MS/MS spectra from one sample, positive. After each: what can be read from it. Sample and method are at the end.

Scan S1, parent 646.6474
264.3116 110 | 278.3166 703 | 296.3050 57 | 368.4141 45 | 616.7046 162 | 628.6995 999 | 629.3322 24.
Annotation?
Reads as inorganic or metal-containing ion. RT 1534 s.

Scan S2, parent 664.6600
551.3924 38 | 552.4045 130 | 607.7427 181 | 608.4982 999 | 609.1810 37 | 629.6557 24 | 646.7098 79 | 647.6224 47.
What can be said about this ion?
Ion formula probably C43H86NO3+. A better scan would help confirm this. Some main peaks are unassigned, so the spectrum may be mixed. RT 1550 s.

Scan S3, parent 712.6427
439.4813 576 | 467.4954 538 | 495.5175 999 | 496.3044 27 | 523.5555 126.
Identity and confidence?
Ion formula probably C43H86NO6+. A better scan would help confirm this. RT 1558 s.

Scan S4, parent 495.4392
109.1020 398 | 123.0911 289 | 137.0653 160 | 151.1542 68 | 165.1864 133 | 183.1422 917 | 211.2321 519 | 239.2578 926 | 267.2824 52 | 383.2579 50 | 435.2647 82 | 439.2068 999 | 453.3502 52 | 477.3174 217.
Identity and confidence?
Composition C31H59O4+; not identified further. A better scan would help confirm this. RT 1559 s.

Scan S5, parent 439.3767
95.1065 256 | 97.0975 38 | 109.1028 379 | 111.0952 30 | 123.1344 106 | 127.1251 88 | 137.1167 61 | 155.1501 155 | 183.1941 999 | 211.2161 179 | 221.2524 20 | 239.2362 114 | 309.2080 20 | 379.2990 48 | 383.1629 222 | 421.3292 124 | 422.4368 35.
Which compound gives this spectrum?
Ion formula probably C27H51O4+. A better scan would help confirm this. RT 1562 s.

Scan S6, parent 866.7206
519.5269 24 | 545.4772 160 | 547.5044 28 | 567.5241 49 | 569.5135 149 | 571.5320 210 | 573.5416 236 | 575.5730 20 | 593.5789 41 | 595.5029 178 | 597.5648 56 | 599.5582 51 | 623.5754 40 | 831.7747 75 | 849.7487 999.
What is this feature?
Ion formula probably C55H96NO6+. Some main peaks are unassigned, so the spectrum may be mixed. RT 1565 s.

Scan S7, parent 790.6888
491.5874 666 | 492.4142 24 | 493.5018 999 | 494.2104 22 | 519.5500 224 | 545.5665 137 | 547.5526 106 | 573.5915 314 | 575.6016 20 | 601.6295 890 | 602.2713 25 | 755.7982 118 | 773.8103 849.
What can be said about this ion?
Composition C49H92NO6+; not identified further. A better scan would help confirm this. RT 1567 s.

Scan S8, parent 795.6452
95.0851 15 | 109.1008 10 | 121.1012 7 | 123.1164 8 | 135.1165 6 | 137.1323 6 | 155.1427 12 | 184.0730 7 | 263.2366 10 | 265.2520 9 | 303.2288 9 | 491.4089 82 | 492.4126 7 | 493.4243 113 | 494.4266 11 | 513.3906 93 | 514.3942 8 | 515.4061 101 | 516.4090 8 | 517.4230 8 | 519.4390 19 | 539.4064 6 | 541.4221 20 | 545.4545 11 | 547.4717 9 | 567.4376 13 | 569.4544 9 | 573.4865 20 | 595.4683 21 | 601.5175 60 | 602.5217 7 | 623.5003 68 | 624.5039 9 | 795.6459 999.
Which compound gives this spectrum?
Ion formula probably C49H88NaO6+. RT 1571 s.
Fragment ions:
  95.0851: C7H11+
  109.1008: C8H13+
  121.1012: C9H13+
  123.1164: C9H15+
  135.1165: C10H15+
  137.1323: C10H17+
  155.1427: C10H19O+
  263.2366: C18H31O+
  265.2520: C18H33O+
  303.2288: C18H32NaO2+
  491.4089: C31H55O4+
  493.4243: C31H57O4+
  539.4064: C33H56NaO4+
  547.4717: C35H63O4+
  567.4376: C35H60NaO4+
  573.4865: C37H65O4+
  595.4683: C37H64NaO4+
  623.5003: C39H68NaO4+
  795.6459: precursor

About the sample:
MS platform: LTQ Velos ETD
Run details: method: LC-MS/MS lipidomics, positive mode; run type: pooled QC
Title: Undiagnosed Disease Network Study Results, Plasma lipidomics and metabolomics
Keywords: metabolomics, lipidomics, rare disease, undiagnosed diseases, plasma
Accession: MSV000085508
